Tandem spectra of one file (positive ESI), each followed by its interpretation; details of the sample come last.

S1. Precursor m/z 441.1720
mass=133.064 relInt=100 label=C9H9O+; mass=341.158 relInt=70 label=C17H25O7+ (loss of C4H4O3); mass=181.085 relInt=52 label=C10H13O3+; mass=233.150 relInt=51; mass=163.075 relInt=27 label=C10H11O2+; mass=223.096 relInt=26 label=C12H15O4+; mass=293.137 relInt=24 label=C16H21O5+ (loss of C5H8O5); mass=117.090 relInt=19 label=C6H13O2+; mass=253.085 relInt=18; mass=111.044 relInt=14 label=C6H7O2+; mass=171.064 relInt=14 label=C8H11O4+; mass=161.080 relInt=13 label=C7H13O4+; mass=195.100 relInt=13 label=C11H15O3+; mass=139.038 relInt=12 label=C7H7O3+; mass=101.059 relInt=12 label=C5H9O2+; mass=209.080 relInt=12 label=C11H13O4+; mass=261.096 relInt=12 label=C11H17O7+ (loss of C10H12O3); mass=107.049 relInt=11 label=C7H7O+; mass=121.028 relInt=10 label=C7H5O2+; mass=147.043 relInt=10 label=C9H7O2+; mass=201.075 relInt=9 label=C9H13O5+; mass=347.091 relInt=9; mass=119.085 relInt=8 label=C9H11+; mass=103.075 relInt=8 label=C5H11O2+; mass=221.150 relInt=8; mass=219.085 relInt=8 label=C9H15O6+; mass=151.072 relInt=6; mass=241.103 relInt=6
ID: Best ion formula, uncertain: C21H29O10+. This scan alone may not settle the call. (p = 0.63). Elutes at 8.8 min.
Possible structures for C21H28O10 [M+H]+ (probability): Picrodendrin A, COC(CO)=C1CC2(OC1=O)C1OC1C1(O)C3C(=O)OC(C(OC)C21C)C3(O)C(C)C, p=24%; none of these, p=76%

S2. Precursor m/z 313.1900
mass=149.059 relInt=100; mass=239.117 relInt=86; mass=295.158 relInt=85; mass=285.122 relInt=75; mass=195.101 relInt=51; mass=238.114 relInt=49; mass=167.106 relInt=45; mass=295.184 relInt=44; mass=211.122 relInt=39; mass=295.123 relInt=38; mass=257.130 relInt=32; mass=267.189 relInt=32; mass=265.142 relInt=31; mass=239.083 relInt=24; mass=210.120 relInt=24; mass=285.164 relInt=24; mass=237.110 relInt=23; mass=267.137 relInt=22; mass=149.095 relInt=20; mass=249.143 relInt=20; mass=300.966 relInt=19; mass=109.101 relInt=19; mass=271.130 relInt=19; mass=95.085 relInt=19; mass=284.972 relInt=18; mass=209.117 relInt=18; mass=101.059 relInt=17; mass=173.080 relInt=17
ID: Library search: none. No confident formula. Fragments with one fitting formula: 149.095 C10H13O+, 109.101 C8H13+, 101.059 C5H9O2+, 95.085 C7H11+. Elutes at 9.6 min.

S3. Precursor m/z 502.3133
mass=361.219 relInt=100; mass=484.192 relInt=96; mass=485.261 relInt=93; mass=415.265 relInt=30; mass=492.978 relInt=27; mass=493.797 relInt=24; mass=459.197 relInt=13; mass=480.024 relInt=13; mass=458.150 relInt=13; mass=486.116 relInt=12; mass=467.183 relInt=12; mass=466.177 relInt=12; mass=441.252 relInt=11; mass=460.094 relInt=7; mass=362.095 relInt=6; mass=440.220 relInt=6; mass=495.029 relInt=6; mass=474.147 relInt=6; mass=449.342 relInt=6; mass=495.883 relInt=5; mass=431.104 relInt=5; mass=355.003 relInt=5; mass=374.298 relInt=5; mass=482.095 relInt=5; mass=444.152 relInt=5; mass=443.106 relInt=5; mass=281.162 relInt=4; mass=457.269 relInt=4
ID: Best ion formula, uncertain: C29H44NO6+. This scan alone may not settle the call. Much of the strong signal is not assigned to this ion. Elutes at 0.4 min.

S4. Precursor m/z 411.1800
mass=133.064 relInt=100 label=C9H9O+; mass=111.044 relInt=27 label=C6H7O2+; mass=243.100 relInt=8 label=C15H15O3+ (loss of C9H12O3); mass=93.033 relInt=5 label=C6H5O+; mass=237.111 relInt=5 label=C13H17O4+ (loss of C11H10O2); mass=317.116 relInt=5 label=C21H17O3+ (loss of C3H10O3); mass=211.074 relInt=5 label=C14H11O2+; mass=355.173 relInt=4; mass=305.116 relInt=3; mass=265.121 relInt=2; mass=261.111 relInt=2; mass=107.049 relInt=2
ID: Best ion formula, uncertain: C24H27O6+. This scan alone may not settle the call. (p = 0.68). Elutes at 9.6 min.
Possible structures for C24H26O6 [M+H]+ (probability): CCc1ccc(C(=O)OC2COC3C(OC(=O)c4ccc(CC)cc4)COC23)cc1, p=31%; none of these, p=69%

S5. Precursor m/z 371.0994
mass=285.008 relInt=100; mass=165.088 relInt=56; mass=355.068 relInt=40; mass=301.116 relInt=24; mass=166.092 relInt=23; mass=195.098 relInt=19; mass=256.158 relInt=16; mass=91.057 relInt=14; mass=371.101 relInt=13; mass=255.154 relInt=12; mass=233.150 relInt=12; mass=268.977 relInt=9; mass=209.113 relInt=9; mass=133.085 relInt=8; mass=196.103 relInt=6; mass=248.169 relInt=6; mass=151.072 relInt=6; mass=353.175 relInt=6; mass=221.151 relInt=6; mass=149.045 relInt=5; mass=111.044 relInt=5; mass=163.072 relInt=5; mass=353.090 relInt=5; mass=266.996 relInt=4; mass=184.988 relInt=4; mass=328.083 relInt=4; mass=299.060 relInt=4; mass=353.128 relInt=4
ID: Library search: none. No confident formula. Fragments with one fitting formula: 149.045 C6H5N4O+, 133.085 C6H13O3+, 111.044 C6H7O2+. Elutes at 6.9 min.

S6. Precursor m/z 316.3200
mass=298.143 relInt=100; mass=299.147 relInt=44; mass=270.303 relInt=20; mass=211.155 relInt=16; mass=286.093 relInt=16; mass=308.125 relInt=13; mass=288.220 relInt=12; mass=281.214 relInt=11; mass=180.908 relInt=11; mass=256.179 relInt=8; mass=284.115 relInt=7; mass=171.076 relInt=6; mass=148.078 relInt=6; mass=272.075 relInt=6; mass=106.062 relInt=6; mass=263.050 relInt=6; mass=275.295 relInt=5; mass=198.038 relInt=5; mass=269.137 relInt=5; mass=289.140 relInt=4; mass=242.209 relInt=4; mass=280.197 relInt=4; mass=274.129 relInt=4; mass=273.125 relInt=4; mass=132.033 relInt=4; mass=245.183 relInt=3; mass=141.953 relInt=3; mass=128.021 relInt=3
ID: Best ion formula, uncertain: C19H42NO2+. This scan alone may not settle the call. Much of the strong signal is not assigned to this ion. Elutes at 5.0 min.

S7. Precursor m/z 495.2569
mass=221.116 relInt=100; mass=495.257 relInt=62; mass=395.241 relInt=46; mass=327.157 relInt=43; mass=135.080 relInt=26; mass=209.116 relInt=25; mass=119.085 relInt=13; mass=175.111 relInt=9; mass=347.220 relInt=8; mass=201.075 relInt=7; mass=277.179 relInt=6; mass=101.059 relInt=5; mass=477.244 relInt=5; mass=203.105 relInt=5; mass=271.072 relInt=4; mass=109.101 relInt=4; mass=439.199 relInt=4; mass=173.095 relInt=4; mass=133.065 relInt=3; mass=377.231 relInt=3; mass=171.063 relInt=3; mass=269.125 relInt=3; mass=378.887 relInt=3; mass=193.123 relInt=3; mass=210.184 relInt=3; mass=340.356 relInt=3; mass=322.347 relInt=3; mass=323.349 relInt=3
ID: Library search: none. Candidate ion formulas, none certain: C27H35N4O5+, score 0.31. Fragments with one fitting formula: 135.080 C9H11O+, 119.085 C9H11+, 101.059 C5H9O2+. Elutes at 9.0 min.

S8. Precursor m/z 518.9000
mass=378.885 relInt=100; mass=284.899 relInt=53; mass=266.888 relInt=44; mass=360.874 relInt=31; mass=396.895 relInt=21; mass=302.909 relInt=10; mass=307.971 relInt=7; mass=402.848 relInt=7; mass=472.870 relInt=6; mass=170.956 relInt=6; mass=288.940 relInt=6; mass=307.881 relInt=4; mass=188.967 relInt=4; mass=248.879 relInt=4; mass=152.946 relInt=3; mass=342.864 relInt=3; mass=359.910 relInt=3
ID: Reads as inorganic or metal-containing ion. (p = 0.80). Elutes at 5.2 min.

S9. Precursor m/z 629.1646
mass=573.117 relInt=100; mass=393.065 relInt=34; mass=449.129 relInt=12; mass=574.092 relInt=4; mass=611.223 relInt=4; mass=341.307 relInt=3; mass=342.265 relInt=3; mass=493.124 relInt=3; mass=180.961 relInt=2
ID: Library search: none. No confident formula. Elutes at 8.3 min.

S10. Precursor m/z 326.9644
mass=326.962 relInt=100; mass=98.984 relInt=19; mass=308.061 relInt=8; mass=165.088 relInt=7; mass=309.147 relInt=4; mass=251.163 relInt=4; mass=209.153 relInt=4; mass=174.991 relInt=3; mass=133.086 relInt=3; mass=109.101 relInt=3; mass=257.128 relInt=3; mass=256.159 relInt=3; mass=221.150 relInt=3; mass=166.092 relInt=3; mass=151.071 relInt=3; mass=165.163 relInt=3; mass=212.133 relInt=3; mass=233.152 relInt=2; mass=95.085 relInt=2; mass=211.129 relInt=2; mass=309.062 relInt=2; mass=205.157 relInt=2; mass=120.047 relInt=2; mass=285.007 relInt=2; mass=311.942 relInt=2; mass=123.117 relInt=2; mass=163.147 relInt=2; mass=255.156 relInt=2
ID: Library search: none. No confident formula. Fragments with one fitting formula: 123.117 C9H15+, 109.101 C8H13+, 95.085 C7H11+. Elutes at 7.7 min.

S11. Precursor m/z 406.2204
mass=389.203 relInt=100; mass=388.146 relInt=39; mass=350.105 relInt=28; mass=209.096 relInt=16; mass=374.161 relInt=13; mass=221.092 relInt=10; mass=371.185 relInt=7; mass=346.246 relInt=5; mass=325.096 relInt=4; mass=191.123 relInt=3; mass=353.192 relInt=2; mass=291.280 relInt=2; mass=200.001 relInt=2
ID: The ion is C22H32NO6+. This scan alone may not settle the call. Much of the strong signal is not assigned to this ion. Elutes at 9.2 min.

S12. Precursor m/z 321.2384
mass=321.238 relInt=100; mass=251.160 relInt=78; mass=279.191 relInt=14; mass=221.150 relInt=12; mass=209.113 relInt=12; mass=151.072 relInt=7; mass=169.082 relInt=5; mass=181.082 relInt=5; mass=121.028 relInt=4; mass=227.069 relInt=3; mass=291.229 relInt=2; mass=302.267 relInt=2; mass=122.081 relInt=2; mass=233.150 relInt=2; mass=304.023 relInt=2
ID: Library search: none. Candidate ion formulas, none certain: C18H34NaO3+, score 0.13. Losses from the precursor: C3H6 to 279.191. Elutes at 7.9 min.

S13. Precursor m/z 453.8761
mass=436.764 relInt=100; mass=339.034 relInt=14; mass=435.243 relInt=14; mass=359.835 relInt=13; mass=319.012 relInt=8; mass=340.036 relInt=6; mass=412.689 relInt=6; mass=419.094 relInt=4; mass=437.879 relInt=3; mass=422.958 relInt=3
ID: Reads as inorganic or metal-containing ion. This scan alone may not settle the call. (p = 0.78). Elutes at 6.4 min.

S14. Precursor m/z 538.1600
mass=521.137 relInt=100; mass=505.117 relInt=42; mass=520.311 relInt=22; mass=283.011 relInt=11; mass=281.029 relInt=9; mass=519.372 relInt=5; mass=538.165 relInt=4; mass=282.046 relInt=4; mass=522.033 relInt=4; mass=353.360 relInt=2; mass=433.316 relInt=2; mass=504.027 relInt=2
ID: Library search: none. Candidate ion formulas, none certain: C21H27F3N3O10+, score 0.35; C27H28N3O7S+, score 0.33. Elutes at 2.4 min.

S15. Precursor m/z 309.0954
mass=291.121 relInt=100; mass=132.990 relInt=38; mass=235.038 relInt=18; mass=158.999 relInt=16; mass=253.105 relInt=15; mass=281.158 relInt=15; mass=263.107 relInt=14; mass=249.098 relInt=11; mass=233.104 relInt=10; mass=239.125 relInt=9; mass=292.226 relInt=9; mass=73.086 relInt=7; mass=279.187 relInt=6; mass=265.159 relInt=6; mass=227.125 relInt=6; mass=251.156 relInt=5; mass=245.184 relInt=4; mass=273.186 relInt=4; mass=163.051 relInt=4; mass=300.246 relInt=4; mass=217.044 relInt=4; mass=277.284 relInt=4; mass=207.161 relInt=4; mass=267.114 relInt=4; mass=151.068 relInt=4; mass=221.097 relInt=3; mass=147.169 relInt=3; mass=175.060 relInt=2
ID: Best ion formula, uncertain: C15H17O7+. This scan alone may not settle the call. Much of the strong signal is not assigned to this ion. Elutes at 8.6 min.

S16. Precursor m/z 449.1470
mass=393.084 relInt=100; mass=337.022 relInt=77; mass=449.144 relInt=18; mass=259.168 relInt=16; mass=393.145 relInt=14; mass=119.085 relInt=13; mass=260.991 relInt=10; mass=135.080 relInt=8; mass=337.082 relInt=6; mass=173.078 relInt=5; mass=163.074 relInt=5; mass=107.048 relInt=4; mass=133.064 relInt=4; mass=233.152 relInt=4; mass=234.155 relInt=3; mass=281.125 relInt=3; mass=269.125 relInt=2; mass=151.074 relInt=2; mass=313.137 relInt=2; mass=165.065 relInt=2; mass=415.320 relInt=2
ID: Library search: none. Candidate ion formulas, none certain: C20H25N4O6S+, score 0.22. Losses from the precursor: C4H8 to 393.084. Fragments with one fitting formula: 135.080 C9H11O+, 119.085 C9H11+. Elutes at 9.3 min.

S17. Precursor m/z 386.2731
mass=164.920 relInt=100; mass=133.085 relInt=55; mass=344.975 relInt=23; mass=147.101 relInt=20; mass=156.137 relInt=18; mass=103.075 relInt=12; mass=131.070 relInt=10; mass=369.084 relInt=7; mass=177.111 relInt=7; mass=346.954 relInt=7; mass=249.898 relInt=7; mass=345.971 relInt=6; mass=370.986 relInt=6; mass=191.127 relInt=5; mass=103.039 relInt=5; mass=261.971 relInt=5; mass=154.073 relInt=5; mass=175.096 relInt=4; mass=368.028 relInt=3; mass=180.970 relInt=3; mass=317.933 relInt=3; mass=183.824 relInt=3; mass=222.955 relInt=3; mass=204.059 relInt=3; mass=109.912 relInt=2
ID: Best ion formula, uncertain: C17H40NO8+. Elutes at 4.7 min.

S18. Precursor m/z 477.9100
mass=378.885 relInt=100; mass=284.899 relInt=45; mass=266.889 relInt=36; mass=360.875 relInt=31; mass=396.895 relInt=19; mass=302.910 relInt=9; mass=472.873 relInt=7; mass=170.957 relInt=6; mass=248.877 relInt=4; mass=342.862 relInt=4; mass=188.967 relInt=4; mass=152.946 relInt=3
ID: Reads as inorganic or metal-containing ion. (p = 0.80). Elutes at 5.3 min.

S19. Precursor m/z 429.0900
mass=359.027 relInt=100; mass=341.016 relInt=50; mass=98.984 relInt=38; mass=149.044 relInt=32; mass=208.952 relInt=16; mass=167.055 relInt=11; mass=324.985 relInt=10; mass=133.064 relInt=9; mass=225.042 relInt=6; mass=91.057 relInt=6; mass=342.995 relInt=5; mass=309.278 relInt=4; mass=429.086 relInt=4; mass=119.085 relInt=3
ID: Reads as siloxane background ion. (p = 0.95). Elutes at 1.9 min.

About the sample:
Organism: Homo sapiens
MS platform: LTQ Orbitrap Velos
Preparation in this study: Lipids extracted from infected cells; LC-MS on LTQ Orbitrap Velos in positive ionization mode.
This injection: dose: MOI 5; method: lipidomics, positive ionization, LTQ Orbitrap Velos; material: cells; strain: 2B4; treatment: icSARS-CoV infection; time: 48 h post-infection
Data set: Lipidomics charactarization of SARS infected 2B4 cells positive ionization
